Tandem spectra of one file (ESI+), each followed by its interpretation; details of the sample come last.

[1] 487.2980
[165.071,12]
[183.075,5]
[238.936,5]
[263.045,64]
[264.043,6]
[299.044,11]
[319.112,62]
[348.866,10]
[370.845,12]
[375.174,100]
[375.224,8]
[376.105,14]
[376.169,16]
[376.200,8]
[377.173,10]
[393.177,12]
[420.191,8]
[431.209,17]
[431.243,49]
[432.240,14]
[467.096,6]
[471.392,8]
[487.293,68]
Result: [M+H]+ of C29H43O4P; best candidate, uncertain: CC(C)(C)c1cc2c(c(C(C)(C)C)c1)OP(=O)(O)Oc1c(cc(C(C)(C)C)cc1C(C)(C)C)C2. A better scan would help confirm this. RT 413 s.
Chance of each structure for C29H43O4P [M+H]+: CC(C)(C)c1cc2c(c(C(C)(C)C)c1)OP(=O)(O)Oc1c(cc(C(C)(C)C)cc1C(C)(C)C)C2 (0.51); COP1(=O)Oc2c(cc(C(C)(C)C)cc2C(C)(C)C)-c2cc(C(C)(C)C)cc(C(C)(C)C)c2O1 (0.03); CC(C)(C)c1cc(C(C)(C)C)c2cc1Cc1cc(c(C(C)(C)C)cc1C(C)(C)C)OP(=O)(O)O2 (0.03); none of these (0.43)
Peak formulas, by exact mass: m/z 487.293 C29H44O4P+ (precursor); m/z 375.174 C21H28O4P+; m/z 319.112 C17H20O4P+; m/z 165.071 C13H9+

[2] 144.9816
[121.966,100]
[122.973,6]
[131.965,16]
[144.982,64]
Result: Likely inorganic or metal-containing ion. RT 425 s.

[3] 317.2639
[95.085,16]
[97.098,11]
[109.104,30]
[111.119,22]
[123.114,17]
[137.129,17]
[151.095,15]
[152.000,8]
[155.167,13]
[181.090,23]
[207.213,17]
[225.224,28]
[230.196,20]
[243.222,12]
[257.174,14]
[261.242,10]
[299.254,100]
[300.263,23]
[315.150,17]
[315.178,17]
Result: Ion formula C18H37O4+; adduct and structure open. A better scan would help confirm this. Some main peaks are unassigned, so the spectrum may be mixed. RT 400 s.

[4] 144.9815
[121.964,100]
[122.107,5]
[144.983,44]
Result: Ion formula probably C5H2N2NaS+. A better scan would help confirm this. Some main peaks are unassigned, so the spectrum may be mixed. RT 401 s.

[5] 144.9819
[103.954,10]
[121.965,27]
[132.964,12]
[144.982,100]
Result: Likely inorganic or metal-containing ion. RT 409 s.

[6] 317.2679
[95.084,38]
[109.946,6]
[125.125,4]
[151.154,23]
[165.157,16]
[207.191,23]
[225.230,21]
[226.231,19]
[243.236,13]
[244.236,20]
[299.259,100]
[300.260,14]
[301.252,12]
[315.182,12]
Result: A weak lead: MG 15:0, C18H36O4, [M+H]+. RT 408 s.

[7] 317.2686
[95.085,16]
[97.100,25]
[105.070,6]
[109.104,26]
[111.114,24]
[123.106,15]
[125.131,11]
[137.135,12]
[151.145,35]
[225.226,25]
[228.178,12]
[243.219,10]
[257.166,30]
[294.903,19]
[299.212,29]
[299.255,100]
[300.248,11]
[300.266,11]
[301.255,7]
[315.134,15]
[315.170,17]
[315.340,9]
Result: A weak lead: MG 15:0, C18H36O4, [M+H]+. Some main peaks are unassigned, so the spectrum may be mixed. RT 402 s.

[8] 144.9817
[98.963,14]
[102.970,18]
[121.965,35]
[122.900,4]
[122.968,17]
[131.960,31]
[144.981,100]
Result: Ion formula probably C5H2N2NaS+. A better scan would help confirm this. Some main peaks are unassigned, so the spectrum may be mixed. RT 421 s.

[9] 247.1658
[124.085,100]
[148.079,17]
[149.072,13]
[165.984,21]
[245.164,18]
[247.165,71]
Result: Ion formula probably C12H19N6+. A better scan would help confirm this. RT 408 s.
Peak formulas, by exact mass: m/z 247.165 C12H19N6+ (precursor); m/z 124.085 C6H10N3+

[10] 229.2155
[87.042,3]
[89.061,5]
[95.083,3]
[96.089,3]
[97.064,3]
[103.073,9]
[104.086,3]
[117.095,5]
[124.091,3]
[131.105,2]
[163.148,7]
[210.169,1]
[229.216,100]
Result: Ion C14H29O2+, likely [M+H]+ of C14H28O2; structure open. RT 419 s.

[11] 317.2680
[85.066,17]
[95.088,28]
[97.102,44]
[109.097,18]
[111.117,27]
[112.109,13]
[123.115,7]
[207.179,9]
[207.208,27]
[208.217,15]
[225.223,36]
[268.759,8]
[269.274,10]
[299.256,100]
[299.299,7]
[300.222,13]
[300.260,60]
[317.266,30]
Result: A weak lead: MG 15:0, C18H36O4, [M+H]+. A better scan would help confirm this. RT 401 s.
Peak formulas, by exact mass: m/z 317.266 C18H37O4+ (precursor); m/z 299.256 C18H35O3+ loss of H2O; m/z 207.208 C15H27+; m/z 123.115 C9H15+; m/z 111.117 C8H15+; m/z 97.102 C7H13+; m/z 85.066 C5H9O+

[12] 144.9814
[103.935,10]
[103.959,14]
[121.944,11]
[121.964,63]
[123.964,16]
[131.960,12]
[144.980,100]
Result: Likely inorganic or metal-containing ion. RT 408 s.

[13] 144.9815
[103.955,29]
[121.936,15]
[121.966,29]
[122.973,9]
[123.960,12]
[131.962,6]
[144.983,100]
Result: Likely inorganic or metal-containing ion. RT 419 s.

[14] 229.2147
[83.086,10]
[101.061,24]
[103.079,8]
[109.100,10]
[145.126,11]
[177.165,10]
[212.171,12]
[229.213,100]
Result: Ion C14H29O2+, likely [M+H]+ of C14H28O2; structure open. RT 418 s.
Chance of each structure for C14H28O2 [M+H]+: Dodecyl acetate, CCCCCCCCCCCCOC(C)=O (0.44); Hexyl octanoate, CCCCCCCC(=O)OCCCCCC (0.08); Undecanal propyleneglycol acetal, CCCCCCCCCCC1OCC(C)O1 (0.05); none of these (0.43)
Peak formulas, by exact mass: m/z 229.213 C14H29O2+ (precursor); m/z 177.165 C13H21+ loss of CH8O2; m/z 109.100 C8H13+; m/z 101.061 C5H9O2+; m/z 83.086 C6H11+

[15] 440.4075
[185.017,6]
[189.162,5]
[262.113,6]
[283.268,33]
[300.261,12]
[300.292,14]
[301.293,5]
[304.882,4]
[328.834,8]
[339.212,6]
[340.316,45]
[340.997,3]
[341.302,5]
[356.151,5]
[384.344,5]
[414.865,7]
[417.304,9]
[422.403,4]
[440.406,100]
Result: Ion formula C27H54NO3+; adduct and structure open. A better scan would help confirm this. RT 399 s.

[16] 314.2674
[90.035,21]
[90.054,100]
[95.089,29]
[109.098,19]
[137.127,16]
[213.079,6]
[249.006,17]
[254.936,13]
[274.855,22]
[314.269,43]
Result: [M+H]+ of C18H35NO3; a weak lead is 2-(pentadecanoylamino)propanoic acid, CCCCCCCCCCCCCCC(=O)NC(C)C(=O)O or something close to it. RT 394 s.

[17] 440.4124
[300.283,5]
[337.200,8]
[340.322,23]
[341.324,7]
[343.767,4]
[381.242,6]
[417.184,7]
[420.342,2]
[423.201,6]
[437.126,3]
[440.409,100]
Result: Ion formula C27H54NO3+; adduct and structure open. A better scan would help confirm this. RT 401 s.

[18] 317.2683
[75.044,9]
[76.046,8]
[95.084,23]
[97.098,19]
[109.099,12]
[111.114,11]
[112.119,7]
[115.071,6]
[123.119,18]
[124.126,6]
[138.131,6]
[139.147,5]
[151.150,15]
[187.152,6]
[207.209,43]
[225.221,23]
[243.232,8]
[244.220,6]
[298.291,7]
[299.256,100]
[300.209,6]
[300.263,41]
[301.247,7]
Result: Probably MG 15:0, C18H36O4, as [M+H]+. RT 406 s.
Peak formulas, by exact mass: m/z 299.256 C18H35O3+ loss of H2O; m/z 243.232 C15H31O2+ loss of C3H6O2; m/z 225.221 C15H29O+ loss of C3H8O3; m/z 207.209 C15H27+; m/z 139.147 C10H19+; m/z 109.099 C8H13+; m/z 95.084 C7H11+; m/z 75.044 C3H7O2+

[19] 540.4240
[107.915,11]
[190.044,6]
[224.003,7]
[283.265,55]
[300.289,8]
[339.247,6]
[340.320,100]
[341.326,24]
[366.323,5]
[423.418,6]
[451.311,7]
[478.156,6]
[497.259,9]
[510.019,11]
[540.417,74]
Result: Ion formula probably C31H58NO6+. A better scan would help confirm this. RT 407 s.

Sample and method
Species: Staphylococcus aureus
Instrument: maXis
Study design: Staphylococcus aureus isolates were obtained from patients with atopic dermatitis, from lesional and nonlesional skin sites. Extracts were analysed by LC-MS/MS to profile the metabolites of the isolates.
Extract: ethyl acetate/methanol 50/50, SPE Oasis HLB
Clinical group: atopic dermatitis
Material: bacterial isolate extract
Title: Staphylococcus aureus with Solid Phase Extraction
Keywords: metabolomics, LC-MS
Repository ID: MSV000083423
